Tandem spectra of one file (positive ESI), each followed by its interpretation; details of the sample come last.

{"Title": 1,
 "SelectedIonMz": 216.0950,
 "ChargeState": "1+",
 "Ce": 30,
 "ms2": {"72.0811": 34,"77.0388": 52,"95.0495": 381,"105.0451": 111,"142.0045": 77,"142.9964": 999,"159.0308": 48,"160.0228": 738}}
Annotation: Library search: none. No confident formula. The spectrum may be mixed. RT 0.2 min.

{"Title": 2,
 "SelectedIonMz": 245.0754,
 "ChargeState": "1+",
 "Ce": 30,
 "ms2": {"125.0329": [8, "C3H6N2NaO2+"],"143.0322": [16, "C4H8NaO4+"],"181.0976": 18,"245.0753": [999, "C7H14N2NaO6+ precursor"]}}
Annotation: Composition C7H14N2NaO6+; not identified further. (p = 0.96). RT 0.4 min.

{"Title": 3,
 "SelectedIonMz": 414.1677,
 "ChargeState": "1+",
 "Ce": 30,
 "ms2": {"166.0482": [77, "C6H9NNaO3+"],"207.1109": [126, "C9H16N2NaO2+"],"233.1268": [80, "C11H18N2NaO2+"],"279.1325": [345, "C12H20N2NaO4+"],"294.1068": [81, "C11H17N3NaO5+"],"322.1389": 32,"323.1465": 66,"350.1694": [999, "C15H25N3NaO5+ loss of CH4OS"],"414.1647": [435, "C16H29N3NaO6S+ precursor"]}}
Annotation: Ion formula probably C16H29N3NaO6S+. (p = 0.64). RT 0.4 min.
Possible structures for C16H29N3O6S [M+Na]+ (probability): 7% CCC(C)C(NC(=O)C(CCS(C)=O)NC(C)=O)C(=O)NC(C)C(=O)O (in silico); 6% CC(=O)NC(CCS(C)=O)C(=O)NC(CC(C)C)C(=O)NC(C)C(=O)O (in silico); 87% something else

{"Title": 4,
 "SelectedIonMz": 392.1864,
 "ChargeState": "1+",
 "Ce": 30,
 "ms2": {"86.0967": [795, "C5H12N+"],"98.0604": [524, "C5H8NO+"],"149.0244": [102, "C8H5O3+"],"162.0587": [91, "C6H12NO2S+"],"166.0538": [163, "C5H12NO3S+"],"180.1024": [108, "C10H14NO2+"],"190.0539": [999, "C7H12NO3S+"],"203.1399": [475, "C9H19N2O3+"],"261.1273": [64, "C11H21N2O3S+"],"279.1388": [72, "C11H23N2O4S+"]}}
Annotation: Ion C16H30N3O6S+, likely [M+H]+ of C16H29N3O6S; structure open. (p = 0.90). RT 0.4 min.
Possible structures for C16H29N3O6S [M+H]+ (probability): 12% CCC(C)C(NC(=O)C(CCS(C)=O)NC(C)=O)C(=O)NC(C)C(=O)O (in silico); 4% CC(=O)NC(CCS(C)=O)C(=O)NC(CC(C)C)C(=O)NC(C)C(=O)O (in silico); 84% something else

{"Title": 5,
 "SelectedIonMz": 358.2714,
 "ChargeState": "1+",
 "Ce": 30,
 "ms2": {"86.0967": [999, "C5H12N+"],"130.1595": [55, "C8H20N+"],"132.1023": [100, "C6H14NO2+"],"199.1812": [508, "C11H23N2O+"],"227.1762": [258, "C12H23N2O2+"],"245.1873": [80, "C12H25N2O3+"]}}
Annotation: Ion C18H36N3O4+, likely [M+H]+ of C18H35N3O4; structure open. (p = 0.98). RT 0.4 min.
Possible structures for C18H35N3O4 [M+H]+ (probability): 15% Leu-leu-leu, CC(C)CC(N)C(=O)NC(CC(C)C)C(=O)NC(CC(C)C)C(=O)O; 4% Ile-Ile-Ile, CCC(C)C(N)C(=O)NC(C(=O)NC(C(=O)O)C(C)CC)C(C)CC; 81% something else

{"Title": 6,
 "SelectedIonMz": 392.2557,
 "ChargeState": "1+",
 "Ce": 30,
 "ms2": {"86.0967": [959, "C5H12N+"],"98.0602": [51, "C5H8NO+"],"120.0812": [924, "C8H10N+"],"149.0240": [214, "C8H5O3+"],"150.0272": 127,"190.0535": 43,"233.1656": [999, "C14H21N2O+"],"245.1866": [90, "C12H25N2O3+"],"261.1324": 36,"261.1595": 255}}
Annotation: Tentatively Phe-Leu-Ile, CCC(C)C(NC(=O)C(CC(C)C)NC(=O)C(N)Cc1ccccc1)C(=O)O or a related isomer (C21H33N3O4, [M+H]+). (p = 0.52). RT 0.5 min.

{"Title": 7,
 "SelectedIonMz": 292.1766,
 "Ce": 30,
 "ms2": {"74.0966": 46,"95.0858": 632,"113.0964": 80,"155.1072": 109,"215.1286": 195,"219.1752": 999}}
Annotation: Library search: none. No confident formula. Low-mass fragments fit 155.1072 C9H15O2+, 113.0964 C7H13O+, 95.0858 C7H11+. RT 0.6 min.

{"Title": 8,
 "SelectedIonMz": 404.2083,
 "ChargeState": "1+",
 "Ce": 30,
 "ms2": {"105.0702": [999, "C8H9+"],"121.0650": [399, "C8H9O+"],"137.0705": 63,"212.9588": 55,"387.1829": 68}}
Annotation: Ion C22H30NO6+, likely [M+NH4]+ of C22H26O6; structure open. (p = 0.88). RT 0.6 min.
Possible structures for C22H26O6 [M+NH4]+ (probability): 14% Cc1ccc(C2OC3COC(c4ccc(C)cc4)OC3C(C(O)CO)O2)cc1; 86% something else

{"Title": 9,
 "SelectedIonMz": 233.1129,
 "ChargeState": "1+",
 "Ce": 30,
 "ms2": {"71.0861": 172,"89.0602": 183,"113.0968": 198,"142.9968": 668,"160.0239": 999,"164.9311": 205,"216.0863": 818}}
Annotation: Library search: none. No confident formula. Mass differences fit NH3 to 216.0863. Low-mass fragments fit 89.0602 C4H9O2+, 71.0861 C5H11+. RT 1.0 min.

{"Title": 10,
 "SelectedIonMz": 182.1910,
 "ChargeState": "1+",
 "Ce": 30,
 "ms2": {"83.0856": [67, "C6H11+ loss of C6H13N"],"97.9285": 11,"100.1123": [105, "C6H14N+ loss of C6H10"],"113.9819": 7,"131.1522": 7,"139.1237": 14,"153.0745": 8,"160.9124": 8,"173.2240": 8,"182.1910": [999, "C12H24N+ precursor"]}}
Annotation: Composition C12H24N+; not identified further. A better scan would help confirm this. (p = 0.98). RT 1.6 min.

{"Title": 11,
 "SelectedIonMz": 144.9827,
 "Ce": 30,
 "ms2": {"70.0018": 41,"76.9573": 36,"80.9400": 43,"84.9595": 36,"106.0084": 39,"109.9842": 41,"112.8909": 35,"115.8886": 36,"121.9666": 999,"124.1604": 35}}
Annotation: Likely inorganic or metal-containing ion. (p = 0.65). RT 1.7 min.

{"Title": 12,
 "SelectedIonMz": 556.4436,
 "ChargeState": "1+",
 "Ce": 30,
 "ms2": {"85.1014": [145, "C6H13+"],"89.0601": [999, "C4H9O2+"],"133.0862": [621, "C6H13O3+"],"177.1126": [101, "C8H17O4+"],"296.7289": 87,"305.2749": 97,"353.6503": 94,"398.4447": 109,"403.7382": 92,"539.4156": [206, "C28H59O9+ loss of NH3"]}}
Annotation: Likely Octaethylene glycol monododecyl ether, CCCCCCCCCCCCOCCOCCOCCOCCOCCOCCOCCOCCO or a close isomer (C28H58O9, [M+NH4]+). (p = 0.73). RT 1.9 min.
Possible structures for C28H58O9 [M+NH4]+ (probability): 73% Octaethylene glycol monododecyl ether, CCCCCCCCCCCCOCCOCCOCCOCCOCCOCCOCCOCCO; 27% something else

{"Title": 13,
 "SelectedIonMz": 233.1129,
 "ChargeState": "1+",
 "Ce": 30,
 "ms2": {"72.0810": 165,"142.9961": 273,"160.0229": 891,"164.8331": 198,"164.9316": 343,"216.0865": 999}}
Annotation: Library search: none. No confident formula. Mass differences fit NH3 to 216.0865. Low-mass fragments fit 72.0810 C4H10N+. RT 2.2 min.

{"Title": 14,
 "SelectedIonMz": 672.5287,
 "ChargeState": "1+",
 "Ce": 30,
 "ms2": {"89.0600": [999, "C4H9O2+"],"133.0861": [536, "C6H13O3+"],"177.1127": [322, "C8H17O4+"],"180.9370": 77,"243.2371": 96,"526.2959": 91}}
Annotation: Ion C34H74NO11+, likely [M+NH4]+ of C34H70O11; structure open. (p = 0.89). RT 2.7 min.
Possible structures for C34H70O11 [M+NH4]+ (probability): 28% CCCCCCCCCCCCCCOCCOCCOCCOCCOCCOCCOCCOCCOCCOCCO; 5% CCCCCCCCCCCCC(C)OCCOCCOCCOCCOCCOCCOCCOCCOCCOCCO (in silico); 67% something else

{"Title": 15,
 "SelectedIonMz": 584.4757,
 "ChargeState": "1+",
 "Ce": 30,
 "ms2": {"71.0857": [275, "C5H11+"],"85.1014": [148, "C6H13+"],"89.0599": [999, "C4H9O2+"],"133.0863": [437, "C6H13O3+"],"177.1129": [154, "C8H17O4+"],"191.9734": 67,"201.7804": 118,"371.2274": 72,"445.2939": 69,"567.4514": 91}}
Annotation: Tentatively CCCCCCCCCCCCCCOCCOCCOCCOCCOCCOCCOCCOCCO or a related isomer (C30H62O9, [M+NH4]+). (p = 0.57). RT 2.8 min.
Possible structures for C30H62O9 [M+NH4]+ (probability): 57% CCCCCCCCCCCCCCOCCOCCOCCOCCOCCOCCOCCOCCO; 43% something else

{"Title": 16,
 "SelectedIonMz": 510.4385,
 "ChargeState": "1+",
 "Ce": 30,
 "ms2": {"71.0858": [209, "C5H11+"],"80.9478": 55,"85.1014": [217, "C6H13+"],"89.0600": 999,"97.1013": [42, "C7H13+"],"133.0861": 542,"177.1129": 191,"283.1759": [175, "C12H27O7+"],"451.8420": 43,"493.4107": [427, "C27H57O7+ loss of NH3"]}}
Annotation: Tentatively CCCCCCCCCCCCCCCOCCOCCOCCOCCOCCOCCO or a related isomer (C27H56O7, [M+NH4]+). (p = 0.57). RT 3.1 min.
Possible structures for C27H56O7 [M+NH4]+ (probability): 57% CCCCCCCCCCCCCCCOCCOCCOCCOCCOCCOCCO; 43% something else

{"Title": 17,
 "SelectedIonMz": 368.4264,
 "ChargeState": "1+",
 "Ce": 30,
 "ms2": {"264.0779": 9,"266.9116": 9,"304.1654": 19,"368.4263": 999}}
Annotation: Ion formula probably C25H54N+. RT 3.7 min.

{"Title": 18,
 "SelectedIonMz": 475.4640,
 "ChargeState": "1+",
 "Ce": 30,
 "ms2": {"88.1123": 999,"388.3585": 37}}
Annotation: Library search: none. Formula candidates: C31H59N2O+, score 0.88. If right, neutral C31H58N2O, [M+H]+. Low-mass fragments fit 88.1123 C5H14N+. RT 4.1 min.

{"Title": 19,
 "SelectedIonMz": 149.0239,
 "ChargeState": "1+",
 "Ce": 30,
 "ms2": {"91.3274": 11,"94.5705": 13,"121.0289": [289, "C7H5O2+ loss of CO"],"121.0397": 45,"149.0239": [999, "C8H5O3+ precursor"]}}
Annotation: Composition C8H5O3+; not identified further. May be an in-source fragment. (p = 1.00). RT 5.2 min.

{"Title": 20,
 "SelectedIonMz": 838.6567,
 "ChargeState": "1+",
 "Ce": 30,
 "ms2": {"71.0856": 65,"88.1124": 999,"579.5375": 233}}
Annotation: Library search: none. No confident formula. Low-mass fragments fit 88.1124 C5H14N+, 71.0856 C5H11+. RT 5.5 min.

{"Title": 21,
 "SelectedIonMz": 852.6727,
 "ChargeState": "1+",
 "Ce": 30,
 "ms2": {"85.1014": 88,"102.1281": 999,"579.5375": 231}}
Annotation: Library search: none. No confident formula. Low-mass fragments fit 102.1281 C6H16N+, 85.1014 C6H13+. RT 5.5 min.

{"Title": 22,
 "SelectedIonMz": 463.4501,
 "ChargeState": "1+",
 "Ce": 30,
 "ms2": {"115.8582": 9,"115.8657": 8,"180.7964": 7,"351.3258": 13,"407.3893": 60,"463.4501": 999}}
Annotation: Ion formula probably C27H55N6+. A better scan would help confirm this. RT 7.2 min.

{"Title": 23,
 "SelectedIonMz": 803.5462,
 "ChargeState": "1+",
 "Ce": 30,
 "ms2": {"202.5217": 32,"301.1411": [113, "C16H22NaO4+"],"413.2676": [999, "C24H38NaO4+"]}}
Annotation: Ion formula probably C48H76NaO8+. (p = 0.81). RT 7.4 min.

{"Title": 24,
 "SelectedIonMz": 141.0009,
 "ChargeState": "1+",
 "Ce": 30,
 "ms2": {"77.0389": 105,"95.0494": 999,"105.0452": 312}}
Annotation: Composition C6H5O2S+; not identified further. Some main peaks are unassigned, so the spectrum may be mixed. RT 7.6 min.

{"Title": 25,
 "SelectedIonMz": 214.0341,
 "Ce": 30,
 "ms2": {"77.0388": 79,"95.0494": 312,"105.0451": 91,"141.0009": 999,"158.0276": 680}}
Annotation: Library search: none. Formula candidates: C9H9FNO2S+, score 0.13. The spectrum may be mixed. RT 8.4 min.

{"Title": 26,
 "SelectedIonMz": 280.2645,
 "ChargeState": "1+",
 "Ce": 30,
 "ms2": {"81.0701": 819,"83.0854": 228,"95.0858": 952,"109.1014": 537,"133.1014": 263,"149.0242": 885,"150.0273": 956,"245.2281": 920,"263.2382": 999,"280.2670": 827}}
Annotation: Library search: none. No confident formula. Mass differences fit NH3 to 263.2382, H2O + NH3 to 245.2281. Low-mass fragments fit 109.1014 C8H13+, 95.0858 C7H11+, 83.0854 C6H11+, 81.0701 C6H9+. RT 9.5 min.

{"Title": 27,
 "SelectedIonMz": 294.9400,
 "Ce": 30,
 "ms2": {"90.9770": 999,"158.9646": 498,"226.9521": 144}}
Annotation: Likely inorganic or metal-containing ion. (p = 0.80). RT 12.8 min.

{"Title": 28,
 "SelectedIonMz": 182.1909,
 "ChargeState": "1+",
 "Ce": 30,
 "ms2": {"70.9221": 10,"83.0857": [56, "C6H11+ loss of C6H13N"],"93.9495": 10,"100.1124": [115, "C6H14N+ loss of C6H10"],"113.9637": 11,"116.0598": 10,"124.0260": 9,"139.1232": 40,"142.0781": 10,"182.1910": [999, "C12H24N+ precursor"]}}
Annotation: Composition C12H24N+; not identified further. A better scan would help confirm this. (p = 0.98). RT 13.0 min.

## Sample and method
Sample origin: Homo sapiens
MS platform: Thermo Q Exactive Plus Orbitrap
Study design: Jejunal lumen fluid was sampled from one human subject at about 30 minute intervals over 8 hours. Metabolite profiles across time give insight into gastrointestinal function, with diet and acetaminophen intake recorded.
Material: jejunum lumen supernatant
Time: time point 1
Method: CSH, positive mode
Sample: factor: Time point 1
Data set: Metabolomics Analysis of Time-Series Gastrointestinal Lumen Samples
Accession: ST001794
